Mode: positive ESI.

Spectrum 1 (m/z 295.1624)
**TALL (33-100%)** 166.0859 [C9H12NO2+ (C6H11NO2 lost)] 295.1630 [precursor] 293.1646 120.0811 [C8H10N+ (C7H13NO4 lost)]
**MEDIUM (8-33%)** 187.1055 [C8H15N2O3+ (C7H8O lost)] 86.0956 [C5H12N+] 167.0884 186.0916 [C12H12NO+ (C3H11NO3 lost)] 293.1058 182.0860
Assignment: Tentative composition C15H23N2O4+. This scan alone may not settle the call. Eluted at 1.5 min.

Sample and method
Organism or sample type: Staphylococcus epidermidis
Instrument: maXis
Sample metadata: setting: healthy human skin isolate; medium: Tryptic Soy Broth; extract: methanol; material: bacterial culture supernatant extract
Study: Staphylococcus healthy skin isolates
